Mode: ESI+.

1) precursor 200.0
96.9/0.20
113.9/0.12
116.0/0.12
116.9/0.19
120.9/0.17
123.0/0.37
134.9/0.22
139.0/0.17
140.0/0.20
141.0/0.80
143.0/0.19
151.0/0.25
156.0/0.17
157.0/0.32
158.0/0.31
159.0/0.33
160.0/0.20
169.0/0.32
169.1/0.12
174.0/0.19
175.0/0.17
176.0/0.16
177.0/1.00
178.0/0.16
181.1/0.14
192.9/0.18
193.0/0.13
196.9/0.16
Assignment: Reads as inorganic or metal-containing ion. Confidence 0.65. It comes off at 409 s.

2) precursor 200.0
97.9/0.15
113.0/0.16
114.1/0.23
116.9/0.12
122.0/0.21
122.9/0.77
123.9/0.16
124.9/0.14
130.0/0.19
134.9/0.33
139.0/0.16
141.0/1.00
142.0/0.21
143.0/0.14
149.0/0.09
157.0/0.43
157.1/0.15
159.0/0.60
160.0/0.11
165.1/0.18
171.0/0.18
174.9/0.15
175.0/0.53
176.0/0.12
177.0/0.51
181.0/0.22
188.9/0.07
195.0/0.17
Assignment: Reads as inorganic or metal-containing ion. Confidence 0.80. It comes off at 413 s.

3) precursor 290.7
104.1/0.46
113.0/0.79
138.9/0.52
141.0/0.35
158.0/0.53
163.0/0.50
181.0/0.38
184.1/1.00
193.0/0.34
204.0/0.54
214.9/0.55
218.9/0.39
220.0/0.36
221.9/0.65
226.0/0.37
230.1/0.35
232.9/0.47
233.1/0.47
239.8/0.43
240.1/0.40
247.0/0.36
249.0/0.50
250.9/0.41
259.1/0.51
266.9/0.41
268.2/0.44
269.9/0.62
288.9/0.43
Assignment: Reads as inorganic or metal-containing ion. Confidence 0.65. It comes off at 413 s.

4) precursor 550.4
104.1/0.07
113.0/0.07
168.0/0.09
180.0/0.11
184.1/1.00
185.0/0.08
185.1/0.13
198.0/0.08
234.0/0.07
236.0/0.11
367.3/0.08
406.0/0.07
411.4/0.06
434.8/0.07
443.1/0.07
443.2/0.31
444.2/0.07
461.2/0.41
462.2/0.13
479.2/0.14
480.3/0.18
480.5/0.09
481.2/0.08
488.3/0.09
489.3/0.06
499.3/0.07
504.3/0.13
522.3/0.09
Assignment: Best ion formula, uncertain: C28H57NO7P+. This scan alone may not settle the call. It comes off at 415 s.

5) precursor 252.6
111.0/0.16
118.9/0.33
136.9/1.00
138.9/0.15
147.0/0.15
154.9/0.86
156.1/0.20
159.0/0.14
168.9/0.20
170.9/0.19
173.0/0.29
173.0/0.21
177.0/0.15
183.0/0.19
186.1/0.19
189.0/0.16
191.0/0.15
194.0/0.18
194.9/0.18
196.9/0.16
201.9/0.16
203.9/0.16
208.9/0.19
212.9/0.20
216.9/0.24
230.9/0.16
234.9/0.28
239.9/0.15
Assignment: Reads as inorganic or metal-containing ion. Confidence 0.65. It comes off at 415 s.

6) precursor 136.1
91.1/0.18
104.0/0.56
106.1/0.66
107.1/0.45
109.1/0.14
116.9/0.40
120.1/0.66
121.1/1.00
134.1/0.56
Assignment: The ion is C9H14N+. It comes off at 415 s.

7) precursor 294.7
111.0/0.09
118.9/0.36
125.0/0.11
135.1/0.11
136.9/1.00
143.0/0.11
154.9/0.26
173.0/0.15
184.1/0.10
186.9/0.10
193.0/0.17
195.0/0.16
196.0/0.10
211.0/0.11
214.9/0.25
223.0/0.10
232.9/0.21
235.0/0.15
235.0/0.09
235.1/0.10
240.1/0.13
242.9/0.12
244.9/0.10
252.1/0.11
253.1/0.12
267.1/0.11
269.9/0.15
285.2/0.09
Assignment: Reads as inorganic or metal-containing ion. Confidence 0.65. It comes off at 416 s.

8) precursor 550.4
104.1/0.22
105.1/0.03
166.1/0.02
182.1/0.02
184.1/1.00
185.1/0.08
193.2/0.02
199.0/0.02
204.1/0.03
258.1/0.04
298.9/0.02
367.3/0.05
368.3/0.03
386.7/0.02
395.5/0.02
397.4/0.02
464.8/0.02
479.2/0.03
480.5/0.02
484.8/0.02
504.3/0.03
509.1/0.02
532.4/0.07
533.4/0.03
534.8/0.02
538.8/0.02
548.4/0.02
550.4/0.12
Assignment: The ion is C28H57NO7P+. It comes off at 420 s.

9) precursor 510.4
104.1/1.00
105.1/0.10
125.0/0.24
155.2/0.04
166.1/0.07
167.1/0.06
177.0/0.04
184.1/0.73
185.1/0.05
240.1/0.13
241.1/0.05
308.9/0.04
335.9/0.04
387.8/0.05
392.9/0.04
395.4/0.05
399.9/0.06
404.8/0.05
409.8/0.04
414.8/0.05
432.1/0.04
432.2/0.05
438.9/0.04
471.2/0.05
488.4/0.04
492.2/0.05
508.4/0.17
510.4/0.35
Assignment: Tentatively the lipid LPC O-18:0 (C26H56NO6P, [M+H]+). Confidence 0.58. It comes off at 425 s.

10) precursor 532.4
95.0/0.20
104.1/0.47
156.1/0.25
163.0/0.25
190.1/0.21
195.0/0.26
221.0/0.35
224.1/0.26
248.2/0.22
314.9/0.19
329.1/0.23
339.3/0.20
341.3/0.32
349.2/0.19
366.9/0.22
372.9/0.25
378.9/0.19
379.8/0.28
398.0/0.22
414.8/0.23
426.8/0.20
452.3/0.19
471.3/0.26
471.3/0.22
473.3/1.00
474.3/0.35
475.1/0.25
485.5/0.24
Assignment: The ion is C26H56NNaO6P+. This ion alone may not settle the call. It comes off at 428 s.

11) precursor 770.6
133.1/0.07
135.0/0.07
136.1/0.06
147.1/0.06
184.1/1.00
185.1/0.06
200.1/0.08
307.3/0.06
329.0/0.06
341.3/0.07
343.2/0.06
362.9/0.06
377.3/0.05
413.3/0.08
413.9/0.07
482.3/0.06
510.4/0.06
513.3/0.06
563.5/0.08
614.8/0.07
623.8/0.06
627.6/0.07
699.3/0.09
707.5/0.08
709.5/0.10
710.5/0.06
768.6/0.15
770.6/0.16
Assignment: Tentatively the lipid PC O-36:3 (C44H84NO7P, [M+H]+). Confidence 0.61. It comes off at 438 s.

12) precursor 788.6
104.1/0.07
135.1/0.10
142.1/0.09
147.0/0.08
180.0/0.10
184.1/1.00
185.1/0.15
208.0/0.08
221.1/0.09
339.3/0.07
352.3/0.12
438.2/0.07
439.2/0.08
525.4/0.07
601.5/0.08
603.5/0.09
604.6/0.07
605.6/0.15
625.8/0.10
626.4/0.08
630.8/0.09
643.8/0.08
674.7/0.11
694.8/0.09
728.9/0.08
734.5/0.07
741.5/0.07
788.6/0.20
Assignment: Best ion formula, uncertain: C44H87NO8P+. It comes off at 438 s.

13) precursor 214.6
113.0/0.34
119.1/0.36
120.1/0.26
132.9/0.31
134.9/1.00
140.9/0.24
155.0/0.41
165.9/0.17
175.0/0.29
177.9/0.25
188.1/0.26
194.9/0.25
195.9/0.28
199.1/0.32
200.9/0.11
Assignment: Reads as inorganic or metal-containing ion. Confidence 0.65. It comes off at 454 s.

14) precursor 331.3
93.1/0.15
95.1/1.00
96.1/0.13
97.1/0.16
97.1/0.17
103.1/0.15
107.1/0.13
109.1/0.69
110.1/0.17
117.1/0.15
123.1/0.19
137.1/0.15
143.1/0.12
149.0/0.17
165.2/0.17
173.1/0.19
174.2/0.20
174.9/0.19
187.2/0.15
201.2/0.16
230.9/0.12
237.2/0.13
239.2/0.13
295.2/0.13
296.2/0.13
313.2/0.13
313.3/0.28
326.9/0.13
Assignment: Best ion formula, uncertain: C19H39O4+. It comes off at 458 s.

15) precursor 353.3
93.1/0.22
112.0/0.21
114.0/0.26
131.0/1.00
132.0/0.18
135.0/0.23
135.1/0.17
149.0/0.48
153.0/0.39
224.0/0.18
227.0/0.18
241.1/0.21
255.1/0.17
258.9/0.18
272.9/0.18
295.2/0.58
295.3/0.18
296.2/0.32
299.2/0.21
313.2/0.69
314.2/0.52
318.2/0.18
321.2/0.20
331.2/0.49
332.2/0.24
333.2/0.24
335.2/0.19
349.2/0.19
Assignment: Best ion formula, uncertain: C19H38NaO4+. This ion alone may not settle the call. It comes off at 460 s.

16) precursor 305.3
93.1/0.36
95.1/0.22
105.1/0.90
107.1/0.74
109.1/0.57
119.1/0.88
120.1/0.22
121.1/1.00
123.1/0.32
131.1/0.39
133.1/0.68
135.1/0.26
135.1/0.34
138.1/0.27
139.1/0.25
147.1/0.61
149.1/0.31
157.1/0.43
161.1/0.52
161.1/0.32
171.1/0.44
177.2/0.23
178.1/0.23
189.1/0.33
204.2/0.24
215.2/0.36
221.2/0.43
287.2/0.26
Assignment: Best ion formula, uncertain: C20H33O2+. This scan alone may not settle the call. It comes off at 464 s.

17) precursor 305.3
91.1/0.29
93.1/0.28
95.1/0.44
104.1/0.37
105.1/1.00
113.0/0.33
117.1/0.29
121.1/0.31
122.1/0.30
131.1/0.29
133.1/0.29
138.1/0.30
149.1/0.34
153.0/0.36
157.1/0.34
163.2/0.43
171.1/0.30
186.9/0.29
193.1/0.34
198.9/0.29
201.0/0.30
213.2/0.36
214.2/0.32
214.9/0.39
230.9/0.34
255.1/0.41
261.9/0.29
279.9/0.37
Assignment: Best ion formula, uncertain: C20H33O2+. This scan alone may not settle the call. It comes off at 467 s.

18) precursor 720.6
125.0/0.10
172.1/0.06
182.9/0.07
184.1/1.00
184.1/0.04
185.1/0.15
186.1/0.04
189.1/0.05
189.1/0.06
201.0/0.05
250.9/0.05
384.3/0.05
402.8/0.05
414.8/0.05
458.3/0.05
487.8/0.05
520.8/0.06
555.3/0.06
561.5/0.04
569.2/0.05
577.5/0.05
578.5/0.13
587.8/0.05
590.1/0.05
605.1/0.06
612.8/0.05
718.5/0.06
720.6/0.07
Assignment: Best ion formula, uncertain: C40H83NO7P+. It comes off at 473 s.

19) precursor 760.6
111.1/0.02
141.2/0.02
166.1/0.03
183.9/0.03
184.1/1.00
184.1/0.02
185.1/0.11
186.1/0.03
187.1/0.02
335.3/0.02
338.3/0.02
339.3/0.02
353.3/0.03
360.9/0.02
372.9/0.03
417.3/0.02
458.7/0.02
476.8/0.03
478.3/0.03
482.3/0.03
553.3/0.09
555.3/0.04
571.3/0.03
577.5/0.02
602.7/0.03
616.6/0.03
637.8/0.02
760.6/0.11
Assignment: Likely formula C42H82NO8P ([M+H]+, ion C42H83NO8P+). Class: Glycerophospholipids. Confidence 0.93. It comes off at 474 s.

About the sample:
Organism or sample type: Homo sapiens
Acquired on: maXis
Preparation in this study: Sputum extracted sequentially with ethyl acetate then methanol, dried, redissolved in methanol. Bruker maXis qTOF, water/acetonitrile gradient with 0.1% formic acid, positive mode data-dependent MS/MS.
Study design: Longitudinal sputum samples from a single cystic fibrosis patient over about four years, covering four pulmonary exacerbation events. The study asks whether lipids and other metabolites track exacerbation, treatment and stable states in this individual.
This injection: clinical group: cystic fibrosis; material: sputum; extract: ethyl acetate then methanol; method: maXis qTOF, positive mode
Study: 4y longitudinal
